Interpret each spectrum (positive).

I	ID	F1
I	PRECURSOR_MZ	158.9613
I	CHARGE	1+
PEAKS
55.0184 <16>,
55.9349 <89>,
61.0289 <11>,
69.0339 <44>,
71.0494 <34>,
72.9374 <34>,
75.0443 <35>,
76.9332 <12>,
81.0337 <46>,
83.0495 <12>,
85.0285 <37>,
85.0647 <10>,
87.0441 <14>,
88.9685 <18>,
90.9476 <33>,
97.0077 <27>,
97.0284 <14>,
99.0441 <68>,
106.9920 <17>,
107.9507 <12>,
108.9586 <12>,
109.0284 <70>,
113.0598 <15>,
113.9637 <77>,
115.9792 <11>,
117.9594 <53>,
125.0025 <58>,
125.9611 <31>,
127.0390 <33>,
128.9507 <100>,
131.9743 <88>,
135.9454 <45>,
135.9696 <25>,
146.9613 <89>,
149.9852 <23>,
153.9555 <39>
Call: Likely inorganic or metal-containing ion. Confidence 0.80. Eluted at 309 s.

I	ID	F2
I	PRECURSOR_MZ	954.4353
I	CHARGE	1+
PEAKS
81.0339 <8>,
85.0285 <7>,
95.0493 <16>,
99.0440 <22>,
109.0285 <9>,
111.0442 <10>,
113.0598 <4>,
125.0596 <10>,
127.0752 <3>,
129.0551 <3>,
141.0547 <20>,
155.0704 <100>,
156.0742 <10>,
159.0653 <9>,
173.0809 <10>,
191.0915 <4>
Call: Fragments with one fitting formula: 173.0809 C8H13O4+, 159.0653 C7H11O4+, 155.0704 C8H11O3+, 141.0547 C7H9O3+, 125.0596 C7H9O2+, 111.0442 C6H7O2+, 109.0285 C6H5O2+, 99.0440 C5H7O2+, 95.0493 C6H7O+, 85.0285 C4H5O2+, 81.0339 C5H5O+. Eluted at 308 s.

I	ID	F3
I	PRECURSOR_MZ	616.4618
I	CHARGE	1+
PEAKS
57.0340 <6> = C3H5O+,
59.0496 <100> = C3H7O+,
99.0440 <8> = C5H7O2+,
117.0910 <42> = C6H13O2+,
141.0546 <6> = C7H9O3+,
155.0703 <20> = C8H11O3+,
175.1327 <15> = C9H19O3+
Call: Likely PPG (10), CC(O)COC(C)COC(C)COC(C)COC(C)COC(C)COC(C)COC(C)COC(C)COC(C)CO (C30H62O11, [M+NH4]+). Class: Organooxygen compounds. Confidence 0.79. Eluted at 310 s.
Possible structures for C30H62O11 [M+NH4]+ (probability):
  PPG (10), CC(O)COC(C)COC(C)COC(C)COC(C)COC(C)COC(C)COC(C)COC(C)COC(C)CO (79%)
  CC(O)COC(C)COC(C)COC(C)COC(C)COCC(C)OCC(C)OCC(C)OCC(C)OCC(C)O (6%)
  other (15%)

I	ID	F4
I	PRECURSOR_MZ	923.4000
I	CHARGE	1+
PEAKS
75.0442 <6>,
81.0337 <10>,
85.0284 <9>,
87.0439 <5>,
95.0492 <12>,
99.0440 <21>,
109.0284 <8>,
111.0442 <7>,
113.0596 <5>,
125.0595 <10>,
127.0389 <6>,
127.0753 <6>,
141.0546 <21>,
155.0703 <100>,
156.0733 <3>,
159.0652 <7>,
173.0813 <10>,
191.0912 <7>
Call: Fragments with one fitting formula: 173.0813 C8H13O4+, 159.0652 C7H11O4+, 155.0703 C8H11O3+, 141.0546 C7H9O3+, 127.0753 C7H11O2+, 127.0389 C6H7O3+, 125.0595 C7H9O2+, 113.0596 C6H9O2+, 111.0442 C6H7O2+, 109.0284 C6H5O2+, 99.0440 C5H7O2+, 95.0492 C6H7O+, 85.0284 C4H5O2+, 81.0337 C5H5O+, 75.0442 C3H7O2+. Eluted at 310 s.

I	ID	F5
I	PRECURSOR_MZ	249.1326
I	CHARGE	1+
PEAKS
53.0392 <6> = C4H5+,
56.9651 <5>,
59.0496 <100> = C3H7O+,
71.0493 <15> = C4H7O+,
75.0444 <10> = C3H7O2+,
81.0336 <39> = C5H5O+,
83.0490 <6> = C5H7O+,
84.9601 <8>,
87.0443 <44> = C4H7O2+,
95.0492 <14> = C6H7O+,
97.0285 <12> = C5H5O2+,
99.0441 <25> = C5H7O2+,
101.0599 <12> = C5H9O2+,
109.0285 <23> = C6H5O2+,
111.0441 <11> = C6H7O2+,
113.0599 <11> = C6H9O2+,
119.0702 <10> = C5H11O3+,
124.0020 <6>,
125.0597 <11> = C7H9O2+,
137.0606 <6> = C8H9O2+,
141.0548 <43>,
143.0707 <9> = C7H11O3+,
153.0539 <7> = C8H9O3+ (C3H12O3 lost),
155.9744 <7>,
173.0811 <30> = C8H13O4+ (C3H8O2 lost),
226.9230 <8>
Call: Ion formula probably C11H21O6+. Confidence 0.85. Eluted at 312 s.

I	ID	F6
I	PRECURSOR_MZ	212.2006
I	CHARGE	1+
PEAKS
57.0339 <1> = C3H5O+,
57.0705 <2> = C4H9+,
68.9592 <1>,
69.0702 <3> = C5H9+,
73.0649 <6> = C4H9O+,
81.0700 <2> = C6H9+,
83.0856 <3> = C6H11+,
84.8877 <1>,
88.0757 <7> = C4H10NO+,
88.9528 <2>,
95.0855 <3> = C7H11+,
97.0648 <1> = C6H9O+,
97.1010 <2> = C7H13+,
107.0843 <1>,
124.0518 <1>,
139.0392 <2>,
141.0545 <10>,
149.0597 <2>,
170.1539 <6> = C10H20NO+ (C3H6 lost),
212.2009 <100> = C13H26NO+ precursor
Call: Ion formula C13H26NO+; adduct and structure open. Class: Prenol lipids. Confidence 0.96. Eluted at 309 s.

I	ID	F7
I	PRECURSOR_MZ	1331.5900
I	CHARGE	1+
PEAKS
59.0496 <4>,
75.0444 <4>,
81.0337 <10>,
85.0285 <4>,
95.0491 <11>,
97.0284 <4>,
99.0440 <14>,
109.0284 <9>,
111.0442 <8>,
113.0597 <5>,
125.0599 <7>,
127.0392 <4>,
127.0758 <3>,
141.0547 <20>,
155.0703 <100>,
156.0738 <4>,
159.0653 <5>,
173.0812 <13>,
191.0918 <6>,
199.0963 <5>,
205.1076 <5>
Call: Fragments with one fitting formula: 173.0812 C8H13O4+, 159.0653 C7H11O4+, 155.0703 C8H11O3+, 141.0547 C7H9O3+, 125.0599 C7H9O2+, 111.0442 C6H7O2+, 109.0284 C6H5O2+, 99.0440 C5H7O2+, 95.0491 C6H7O+, 81.0337 C5H5O+. Eluted at 312 s.

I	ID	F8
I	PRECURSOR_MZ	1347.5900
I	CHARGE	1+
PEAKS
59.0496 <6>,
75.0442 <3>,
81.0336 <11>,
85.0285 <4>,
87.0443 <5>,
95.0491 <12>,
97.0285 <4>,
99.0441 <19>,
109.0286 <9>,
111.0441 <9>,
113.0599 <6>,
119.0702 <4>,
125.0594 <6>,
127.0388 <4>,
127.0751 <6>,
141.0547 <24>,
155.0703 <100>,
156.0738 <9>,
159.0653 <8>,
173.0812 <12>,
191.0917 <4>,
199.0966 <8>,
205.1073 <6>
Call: Fragments with one fitting formula: 173.0812 C8H13O4+, 159.0653 C7H11O4+, 155.0703 C8H11O3+, 141.0547 C7H9O3+, 127.0751 C7H11O2+, 125.0594 C7H9O2+, 113.0599 C6H9O2+, 111.0441 C6H7O2+, 109.0286 C6H5O2+, 99.0441 C5H7O2+, 95.0491 C6H7O+, 81.0336 C5H5O+, 59.0496 C3H7O+. Eluted at 308 s.

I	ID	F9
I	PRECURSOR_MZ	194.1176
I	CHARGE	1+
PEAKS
57.0703 <2> = C4H9+,
58.0656 <16> = C3H8N+,
59.0497 <2> = C3H7O+,
68.9430 <3>,
70.9422 <3>,
81.0702 <2>,
89.0597 <3>,
95.0858 <2>,
107.0489 <3> = C7H7O+ (C4H9NO lost),
109.1010 <3> = C8H13+ (C3H3NO2 lost),
111.9684 <18>,
112.9668 <7>,
129.9790 <9>,
135.0441 <55> = C8H7O2+ (C3H9N lost),
138.0662 <10>,
141.9704 <3>,
155.9747 <2>,
170.9734 <2>,
194.1176 <100> = C11H16NO2+ precursor
Call: Likely formula C11H16NO2 ([M]+, ion C11H16NO2+). This scan alone may not settle the call. Confidence 0.76. Eluted at 307 s.
Possible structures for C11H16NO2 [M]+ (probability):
  (4-carboxyphenyl)methyl-trimethylazanium, C[N+](C)(C)Cc1ccc(C(=O)O)cc1 (42%)
  other (58%)

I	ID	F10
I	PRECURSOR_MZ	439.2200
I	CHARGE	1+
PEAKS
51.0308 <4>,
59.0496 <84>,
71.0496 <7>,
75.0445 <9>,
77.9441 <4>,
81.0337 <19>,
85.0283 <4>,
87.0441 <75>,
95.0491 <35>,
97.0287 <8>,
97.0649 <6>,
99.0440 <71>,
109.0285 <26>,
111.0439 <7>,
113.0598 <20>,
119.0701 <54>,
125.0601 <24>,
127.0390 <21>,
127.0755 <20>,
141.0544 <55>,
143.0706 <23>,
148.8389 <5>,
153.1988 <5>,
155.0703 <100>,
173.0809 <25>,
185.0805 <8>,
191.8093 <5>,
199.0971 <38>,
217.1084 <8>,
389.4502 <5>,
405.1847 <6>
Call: Fragments with one fitting formula: 173.0809 C8H13O4+, 155.0703 C8H11O3+, 143.0706 C7H11O3+, 141.0544 C7H9O3+, 127.0755 C7H11O2+, 127.0390 C6H7O3+, 125.0601 C7H9O2+, 119.0701 C5H11O3+, 113.0598 C6H9O2+, 111.0439 C6H7O2+, 109.0285 C6H5O2+, 99.0440 C5H7O2+, 97.0649 C6H9O+, 97.0287 C5H5O2+, 95.0491 C6H7O+, 87.0441 C4H7O2+, 81.0337 C5H5O+, 75.0445 C3H7O2+, 71.0496 C4H7O+, 59.0496 C3H7O+. Eluted at 311 s.

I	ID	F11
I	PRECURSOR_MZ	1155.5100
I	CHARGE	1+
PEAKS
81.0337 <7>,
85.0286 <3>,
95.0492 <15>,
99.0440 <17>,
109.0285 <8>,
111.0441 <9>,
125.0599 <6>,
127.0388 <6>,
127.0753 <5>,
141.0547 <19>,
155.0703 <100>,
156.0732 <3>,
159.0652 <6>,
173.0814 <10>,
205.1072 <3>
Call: Fragments with one fitting formula: 159.0652 C7H11O4+, 155.0703 C8H11O3+, 141.0547 C7H9O3+, 127.0753 C7H11O2+, 127.0388 C6H7O3+, 125.0599 C7H9O2+, 111.0441 C6H7O2+, 109.0285 C6H5O2+, 99.0440 C5H7O2+, 95.0492 C6H7O+, 81.0337 C5H5O+. Eluted at 309 s.

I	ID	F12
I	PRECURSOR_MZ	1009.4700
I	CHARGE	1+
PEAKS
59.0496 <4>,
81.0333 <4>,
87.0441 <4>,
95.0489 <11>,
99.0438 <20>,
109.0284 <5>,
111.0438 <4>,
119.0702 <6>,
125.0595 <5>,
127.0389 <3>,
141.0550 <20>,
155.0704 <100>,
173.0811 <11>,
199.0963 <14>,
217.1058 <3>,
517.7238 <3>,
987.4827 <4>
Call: Fragments with one fitting formula: 173.0811 C8H13O4+, 155.0704 C8H11O3+, 141.0550 C7H9O3+, 125.0595 C7H9O2+, 119.0702 C5H11O3+, 109.0284 C6H5O2+, 99.0438 C5H7O2+, 95.0489 C6H7O+. Eluted at 311 s.

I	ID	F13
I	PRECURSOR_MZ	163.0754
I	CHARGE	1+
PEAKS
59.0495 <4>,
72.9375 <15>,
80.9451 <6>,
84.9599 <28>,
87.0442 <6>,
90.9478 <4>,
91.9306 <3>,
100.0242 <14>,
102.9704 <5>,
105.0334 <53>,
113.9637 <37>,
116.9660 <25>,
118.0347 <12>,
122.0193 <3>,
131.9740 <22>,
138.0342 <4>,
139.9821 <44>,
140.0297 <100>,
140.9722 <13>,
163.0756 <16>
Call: Ion formula C10H11O2+; adduct and structure open. This scan alone may not settle the call. Some main peaks are unassigned, so the spectrum may be mixed. Eluted at 311 s.

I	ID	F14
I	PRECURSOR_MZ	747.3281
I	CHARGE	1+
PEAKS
81.0336 <5> = C5H5O+,
85.0287 <6> = C4H5O2+,
95.0492 <6> = C6H7O+,
97.0282 <5> = C5H5O2+,
99.0440 <21> = C5H7O2+,
109.0285 <14> = C6H5O2+,
111.0443 <5> = C6H7O2+,
127.0393 <4> = C6H7O3+,
127.0754 <6> = C7H11O2+,
141.0544 <17> = C7H9O3+,
155.0702 <100> = C8H11O3+,
156.0742 <25>,
159.0653 <4>,
173.0820 <4>,
191.0926 <5>,
207.9183 <3>,
251.2396 <5>,
417.4050 <4>,
454.9150 <4>,
476.9203 <4>,
591.4669 <4>,
741.0878 <4>
Call: Ion formula probably C31H55O20+. Another ion of the same compound would help confirm this. Confidence 0.53. Eluted at 310 s.

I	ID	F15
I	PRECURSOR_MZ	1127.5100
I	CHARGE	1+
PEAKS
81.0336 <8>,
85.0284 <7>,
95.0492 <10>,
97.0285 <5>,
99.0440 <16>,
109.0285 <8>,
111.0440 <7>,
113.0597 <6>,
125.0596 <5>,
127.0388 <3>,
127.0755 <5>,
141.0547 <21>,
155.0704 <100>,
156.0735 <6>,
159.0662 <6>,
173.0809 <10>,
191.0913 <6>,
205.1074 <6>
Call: Fragments with one fitting formula: 173.0809 C8H13O4+, 159.0662 C8H7N4+, 155.0704 C8H11O3+, 141.0547 C7H9O3+, 125.0596 C7H9O2+, 113.0597 C6H9O2+, 111.0440 C6H7O2+, 109.0285 C6H5O2+, 99.0440 C5H7O2+, 95.0492 C6H7O+, 85.0284 C4H5O2+, 81.0336 C5H5O+. Eluted at 312 s.

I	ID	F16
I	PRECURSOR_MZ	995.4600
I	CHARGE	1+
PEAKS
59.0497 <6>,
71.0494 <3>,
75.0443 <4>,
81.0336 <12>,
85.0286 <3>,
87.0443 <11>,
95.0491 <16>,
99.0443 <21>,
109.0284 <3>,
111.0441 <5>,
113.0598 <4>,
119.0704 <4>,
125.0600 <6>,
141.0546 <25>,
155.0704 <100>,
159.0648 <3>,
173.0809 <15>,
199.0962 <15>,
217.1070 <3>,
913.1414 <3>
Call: Fragments with one fitting formula: 173.0809 C8H13O4+, 155.0704 C8H11O3+, 141.0546 C7H9O3+, 125.0600 C7H9O2+, 111.0441 C6H7O2+, 99.0443 C5H7O2+, 95.0491 C6H7O+, 87.0443 C4H7O2+, 81.0336 C5H5O+, 59.0497 C3H7O+. Eluted at 308 s.

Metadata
Source: Homo sapiens
Instrument: Q Exactive
Material: saliva
Time: 10:00 h
Extract: 80% methanol
Dataset: SEED - Saliva Dataset
Repository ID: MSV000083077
